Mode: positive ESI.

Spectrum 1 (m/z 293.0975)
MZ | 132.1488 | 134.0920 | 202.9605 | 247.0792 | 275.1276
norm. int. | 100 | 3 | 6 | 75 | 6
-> Tentative composition C10H17N2O8+. Another ion of the same compound would help confirm this. Some main peaks are unassigned, so the spectrum may be mixed. Eluted at 3.8 min.

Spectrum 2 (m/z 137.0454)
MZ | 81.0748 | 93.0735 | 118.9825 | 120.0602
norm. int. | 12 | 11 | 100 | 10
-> Tentative composition C4H9O5+. This scan alone may not settle the call. Some main peaks are unassigned, so the spectrum may be mixed. Eluted at 3.8 min.

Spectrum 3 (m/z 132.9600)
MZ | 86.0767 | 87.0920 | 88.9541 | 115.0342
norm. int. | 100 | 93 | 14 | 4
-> Reads as inorganic or metal-containing ion. This scan alone may not settle the call. Estimated probability 0.78. Eluted at 3.8 min.

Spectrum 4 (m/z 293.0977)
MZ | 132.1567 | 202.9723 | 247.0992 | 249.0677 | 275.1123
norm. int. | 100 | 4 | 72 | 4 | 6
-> Tentative composition C10H17N2O8+. Another ion of the same compound would help confirm this. Some main peaks are unassigned, so the spectrum may be mixed. Eluted at 3.9 min.

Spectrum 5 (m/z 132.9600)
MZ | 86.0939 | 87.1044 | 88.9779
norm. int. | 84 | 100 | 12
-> Reads as inorganic or metal-containing ion. This scan alone may not settle the call. Estimated probability 0.78. Eluted at 3.9 min.

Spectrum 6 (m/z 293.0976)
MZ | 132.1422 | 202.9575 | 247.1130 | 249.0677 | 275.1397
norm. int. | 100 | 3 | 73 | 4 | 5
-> Reads as metal adduct ion. This scan alone may not settle the call. Estimated probability 0.80. Eluted at 3.9 min.

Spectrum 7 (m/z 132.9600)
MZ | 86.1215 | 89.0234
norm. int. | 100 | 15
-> Reads as inorganic or metal-containing ion. This scan alone may not settle the call. Estimated probability 0.78. Eluted at 3.9 min.

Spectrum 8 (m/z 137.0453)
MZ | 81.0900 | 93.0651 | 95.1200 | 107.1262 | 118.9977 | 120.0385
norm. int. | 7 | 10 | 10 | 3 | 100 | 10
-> Tentative composition C4H9O5+. This scan alone may not settle the call. Some main peaks are unassigned, so the spectrum may be mixed. Eluted at 3.9 min.

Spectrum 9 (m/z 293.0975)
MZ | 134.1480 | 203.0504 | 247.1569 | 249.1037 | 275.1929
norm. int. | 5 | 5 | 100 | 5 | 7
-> Tentative composition C10H17N2O8+. Another ion of the same compound would help confirm this. Some main peaks are unassigned, so the spectrum may be mixed. Eluted at 3.9 min.

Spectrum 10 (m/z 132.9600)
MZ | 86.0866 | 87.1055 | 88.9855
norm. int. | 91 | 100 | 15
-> Reads as inorganic or metal-containing ion. This scan alone may not settle the call. Estimated probability 0.78. Eluted at 3.9 min.

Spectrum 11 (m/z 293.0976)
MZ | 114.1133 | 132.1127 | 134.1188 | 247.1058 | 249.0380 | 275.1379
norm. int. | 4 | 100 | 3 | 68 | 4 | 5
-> Reads as metal adduct ion. This scan alone may not settle the call. Estimated probability 0.79. Eluted at 3.9 min.

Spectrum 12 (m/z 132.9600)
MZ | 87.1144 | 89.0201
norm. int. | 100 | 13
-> Reads as inorganic or metal-containing ion. This scan alone may not settle the call. Estimated probability 0.78. Eluted at 3.9 min.

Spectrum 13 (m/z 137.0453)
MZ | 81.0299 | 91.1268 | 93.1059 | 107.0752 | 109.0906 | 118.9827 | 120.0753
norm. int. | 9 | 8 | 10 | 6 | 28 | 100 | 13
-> Tentative composition C5H5N4O+. This scan alone may not settle the call. Some main peaks are unassigned, so the spectrum may be mixed. Eluted at 3.9 min.

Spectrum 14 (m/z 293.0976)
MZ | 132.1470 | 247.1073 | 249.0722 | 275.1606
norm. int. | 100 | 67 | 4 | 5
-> Reads as metal adduct ion. This scan alone may not settle the call. Estimated probability 0.78. Eluted at 3.9 min.

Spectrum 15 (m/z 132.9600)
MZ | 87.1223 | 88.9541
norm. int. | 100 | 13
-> Reads as inorganic or metal-containing ion. This scan alone may not settle the call. Estimated probability 0.78. Eluted at 3.9 min.

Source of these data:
Organism or sample type: Homo sapiens
Acquired on: LTQ Orbitrap Velos (Thermo Scientific)
Run details: material: maternal plasma
Data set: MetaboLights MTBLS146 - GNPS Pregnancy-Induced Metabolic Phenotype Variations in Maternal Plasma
